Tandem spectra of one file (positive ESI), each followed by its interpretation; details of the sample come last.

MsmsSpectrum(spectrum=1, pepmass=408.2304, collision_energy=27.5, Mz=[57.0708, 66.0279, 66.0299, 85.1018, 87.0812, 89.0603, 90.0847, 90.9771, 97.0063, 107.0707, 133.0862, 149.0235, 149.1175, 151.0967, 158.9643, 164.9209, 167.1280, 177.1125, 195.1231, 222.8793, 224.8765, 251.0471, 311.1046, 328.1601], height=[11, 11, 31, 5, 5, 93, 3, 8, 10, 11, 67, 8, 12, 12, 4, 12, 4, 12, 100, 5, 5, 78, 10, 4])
Small ions: 151.0967 C6H15O4+, 149.1175 C7H17O3+, 133.0862 C6H13O3+, 107.0707 C4H11O3+, 89.0603 C4H9O2+. Commonly read as 133.0862 (polyethylene glycol unit), 89.0603 (polyethylene glycol unit), though other structures fit. No formula scored well. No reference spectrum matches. The spectrum may be mixed. It comes off at 4.3 min.

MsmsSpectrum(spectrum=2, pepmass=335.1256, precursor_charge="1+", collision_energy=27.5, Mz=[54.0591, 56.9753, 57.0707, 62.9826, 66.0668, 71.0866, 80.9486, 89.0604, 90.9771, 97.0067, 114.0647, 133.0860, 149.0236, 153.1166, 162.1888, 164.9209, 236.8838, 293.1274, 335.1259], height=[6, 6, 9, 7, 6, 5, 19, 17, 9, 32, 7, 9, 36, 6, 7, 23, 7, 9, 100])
Ion formula C19H20NaO4+; adduct and structure open. Another ion of the same compound would help confirm this. It comes off at 4.2 min.

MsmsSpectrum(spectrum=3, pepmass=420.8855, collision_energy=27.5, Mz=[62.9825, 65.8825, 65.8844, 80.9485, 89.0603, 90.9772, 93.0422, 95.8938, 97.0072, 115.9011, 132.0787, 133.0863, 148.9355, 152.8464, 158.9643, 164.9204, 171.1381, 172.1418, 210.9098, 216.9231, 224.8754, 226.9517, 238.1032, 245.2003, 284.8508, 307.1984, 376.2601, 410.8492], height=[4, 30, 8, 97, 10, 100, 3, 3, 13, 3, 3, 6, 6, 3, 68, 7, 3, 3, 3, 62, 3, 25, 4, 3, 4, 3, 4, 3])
Likely inorganic or metal-containing ion. (p = 0.80). It comes off at 4.3 min.

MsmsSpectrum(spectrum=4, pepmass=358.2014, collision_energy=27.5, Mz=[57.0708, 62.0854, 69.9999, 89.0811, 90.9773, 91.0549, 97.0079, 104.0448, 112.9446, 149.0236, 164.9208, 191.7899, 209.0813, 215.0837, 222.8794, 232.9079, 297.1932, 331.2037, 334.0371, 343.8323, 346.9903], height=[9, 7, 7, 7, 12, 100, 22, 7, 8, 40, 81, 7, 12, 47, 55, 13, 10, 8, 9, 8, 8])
Best ion formula, uncertain: C21H28NO4+. This scan alone may not settle the call. Some main peaks are unassigned, so the spectrum may be mixed. It comes off at 4.2 min.

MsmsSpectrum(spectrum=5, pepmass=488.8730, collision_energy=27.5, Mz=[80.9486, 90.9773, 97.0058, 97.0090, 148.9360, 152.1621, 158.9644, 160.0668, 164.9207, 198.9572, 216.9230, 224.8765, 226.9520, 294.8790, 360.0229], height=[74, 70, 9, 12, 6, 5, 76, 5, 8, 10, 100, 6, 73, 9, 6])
Likely inorganic or metal-containing ion. (p = 0.80). It comes off at 4.4 min.

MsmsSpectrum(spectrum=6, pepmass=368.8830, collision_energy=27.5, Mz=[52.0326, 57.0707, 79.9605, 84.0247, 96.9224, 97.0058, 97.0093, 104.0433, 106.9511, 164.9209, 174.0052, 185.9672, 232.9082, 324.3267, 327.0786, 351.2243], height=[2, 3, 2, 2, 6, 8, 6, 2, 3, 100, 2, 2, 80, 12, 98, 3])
Likely inorganic or metal-containing ion. (p = 0.80) The spectrum may be mixed. It comes off at 4.2 min.

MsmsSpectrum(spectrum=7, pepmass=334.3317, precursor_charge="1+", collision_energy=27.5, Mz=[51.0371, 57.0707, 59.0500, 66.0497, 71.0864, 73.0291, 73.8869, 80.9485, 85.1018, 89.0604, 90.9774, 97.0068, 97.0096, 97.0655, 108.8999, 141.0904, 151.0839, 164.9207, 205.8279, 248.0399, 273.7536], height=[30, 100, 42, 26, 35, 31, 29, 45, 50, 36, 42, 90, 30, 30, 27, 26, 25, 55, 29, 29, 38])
Best ion formula, uncertain: C19H44NO3+. Some main peaks are unassigned, so the spectrum may be mixed. It comes off at 4.3 min.

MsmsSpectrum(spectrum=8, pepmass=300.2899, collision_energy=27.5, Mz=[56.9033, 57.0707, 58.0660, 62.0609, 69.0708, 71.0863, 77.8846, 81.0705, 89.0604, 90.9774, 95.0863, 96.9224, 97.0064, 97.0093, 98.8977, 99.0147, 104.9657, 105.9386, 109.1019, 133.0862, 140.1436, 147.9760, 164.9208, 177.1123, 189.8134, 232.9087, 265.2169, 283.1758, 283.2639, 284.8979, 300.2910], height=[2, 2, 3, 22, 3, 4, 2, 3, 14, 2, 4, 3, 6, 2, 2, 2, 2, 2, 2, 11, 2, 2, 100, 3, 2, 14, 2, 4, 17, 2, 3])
Best ion formula, uncertain: C18H38NO2+. Some main peaks are unassigned, so the spectrum may be mixed. It comes off at 4.2 min.

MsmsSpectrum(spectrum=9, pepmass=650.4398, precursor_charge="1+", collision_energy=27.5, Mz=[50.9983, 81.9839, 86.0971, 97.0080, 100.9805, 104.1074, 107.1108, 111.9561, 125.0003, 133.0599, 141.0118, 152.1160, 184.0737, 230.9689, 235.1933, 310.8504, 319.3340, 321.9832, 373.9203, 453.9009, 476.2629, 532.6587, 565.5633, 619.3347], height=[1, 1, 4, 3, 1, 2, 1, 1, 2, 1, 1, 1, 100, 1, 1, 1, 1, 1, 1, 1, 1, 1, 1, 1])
Tentatively the lipid PC 25:1;O (C33H65NO9P, [M]+). (p = 0.67). It comes off at 4.2 min.
Peak assignments: 184.0737 C5H15NO4P+

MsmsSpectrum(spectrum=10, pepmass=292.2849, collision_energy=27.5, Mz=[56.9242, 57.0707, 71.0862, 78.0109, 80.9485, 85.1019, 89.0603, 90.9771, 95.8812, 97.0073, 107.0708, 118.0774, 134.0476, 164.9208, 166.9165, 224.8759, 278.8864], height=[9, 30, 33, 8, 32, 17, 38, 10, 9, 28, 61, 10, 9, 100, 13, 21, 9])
C16H38NO3+; most likely C16H34O3 as [M+NH4]+. No structure assigned. It comes off at 4.3 min.

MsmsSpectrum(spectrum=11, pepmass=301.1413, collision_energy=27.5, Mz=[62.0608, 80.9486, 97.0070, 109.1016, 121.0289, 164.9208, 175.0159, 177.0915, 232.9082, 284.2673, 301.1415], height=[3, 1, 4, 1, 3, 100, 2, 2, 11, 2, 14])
Ion formula C16H22NaO4+; adduct and structure open. Another ion of the same compound would help confirm this. Some main peaks are unassigned, so the spectrum may be mixed. The spectrum may be mixed. It comes off at 4.2 min.

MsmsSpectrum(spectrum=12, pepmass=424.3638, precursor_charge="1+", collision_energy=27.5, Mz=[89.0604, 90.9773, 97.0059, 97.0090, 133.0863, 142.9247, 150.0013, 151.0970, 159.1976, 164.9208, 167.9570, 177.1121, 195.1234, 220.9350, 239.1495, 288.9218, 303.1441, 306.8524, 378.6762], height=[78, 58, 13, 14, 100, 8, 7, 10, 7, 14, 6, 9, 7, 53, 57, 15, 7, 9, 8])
[M+NH4]+ of C22H46O6; a weak lead is Laureth-5, CCCCCCCCCCCCOCCOCCOCCOCCOCCO or something close to it. Class: Organooxygen compounds. (p = 0.59). It comes off at 4.4 min.
Peak assignments: 151.0970 C6H15O4+; 195.1234 C8H19O5+; 239.1495 C10H23O6+
Possible structures for C22H46O6 [M+NH4]+ (probability): 59% Laureth-5, CCCCCCCCCCCCOCCOCCOCCOCCOCCO; 11% CCCCCCCCCCC(C)OCCOCCOCCOCCOCCO; 30% not listed

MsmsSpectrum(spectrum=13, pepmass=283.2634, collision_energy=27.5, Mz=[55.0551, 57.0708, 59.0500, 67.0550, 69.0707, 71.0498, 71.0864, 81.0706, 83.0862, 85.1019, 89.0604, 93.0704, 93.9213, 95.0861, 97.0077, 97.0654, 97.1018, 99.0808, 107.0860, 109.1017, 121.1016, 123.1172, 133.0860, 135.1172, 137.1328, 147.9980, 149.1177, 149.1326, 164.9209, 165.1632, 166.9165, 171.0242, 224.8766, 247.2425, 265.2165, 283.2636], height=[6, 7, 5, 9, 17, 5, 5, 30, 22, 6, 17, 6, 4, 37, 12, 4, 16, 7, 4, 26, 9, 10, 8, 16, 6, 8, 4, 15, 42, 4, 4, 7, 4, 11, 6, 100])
C18H35O2+; most likely C18H34O2 as [M+H]+. No structure assigned. (p = 0.78). It comes off at 4.2 min.
Peak assignments: 55.0551 C4H7+; 57.0708 C4H9+; 59.0500 C3H7O+; 67.0550 C5H7+; 69.0707 C5H9+; 71.0498 C4H7O+; 71.0864 C5H11+; 81.0706 C6H9+; 83.0862 C6H11+; 85.1019 C6H13+; 93.0704 C7H9+; 95.0861 C7H11+; 97.0654 C6H9O+; 97.1018 C7H13+; 99.0808 C6H11O+; 107.0860 C8H11+; 109.1017 C8H13+; 121.1016 C9H13+; 123.1172 C9H15+; 135.1172 C10H15+; 137.1328 C10H17+; 149.1326 C11H17+; 165.1632 C12H21+; 247.2425 C18H31+ (loss of 2 H2O); 283.2636 C18H35O2+ (precursor)

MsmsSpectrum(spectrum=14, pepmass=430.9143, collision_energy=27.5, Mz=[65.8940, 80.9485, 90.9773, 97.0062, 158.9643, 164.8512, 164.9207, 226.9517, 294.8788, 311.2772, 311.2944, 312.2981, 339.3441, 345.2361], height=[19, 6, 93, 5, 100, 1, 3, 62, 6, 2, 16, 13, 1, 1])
Probably not a sample metabolite as such: salt cluster ion, C6H6O12Na7+. (p = 0.84). It comes off at 4.3 min.

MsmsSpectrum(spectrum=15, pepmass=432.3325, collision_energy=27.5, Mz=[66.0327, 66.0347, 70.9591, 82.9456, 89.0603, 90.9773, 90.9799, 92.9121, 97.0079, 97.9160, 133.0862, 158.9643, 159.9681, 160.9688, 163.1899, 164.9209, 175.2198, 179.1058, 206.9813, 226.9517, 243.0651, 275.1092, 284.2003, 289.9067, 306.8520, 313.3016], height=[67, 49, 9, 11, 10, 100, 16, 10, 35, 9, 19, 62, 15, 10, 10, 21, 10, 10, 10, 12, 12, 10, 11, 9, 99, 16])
Small ions: 133.0862 C6H13O3+, 89.0603 C4H9O2+. Commonly read as 133.0862 (polyethylene glycol unit), though other structures fit. No formula scored well. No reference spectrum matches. It comes off at 4.3 min.

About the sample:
Organism: Homo sapiens
MS platform: Thermo Q Exactive Orbitrap
Preparation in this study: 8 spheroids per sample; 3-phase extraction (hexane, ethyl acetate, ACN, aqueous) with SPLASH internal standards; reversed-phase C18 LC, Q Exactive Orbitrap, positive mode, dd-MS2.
This injection: method: ACN phase; reversed phase C18; positive mode; material: Adipocyte spheroids; extract: ACN phase; treatment: adipogenic differentiation cocktail; time: day 6; strain: TERT-hWA
Dataset: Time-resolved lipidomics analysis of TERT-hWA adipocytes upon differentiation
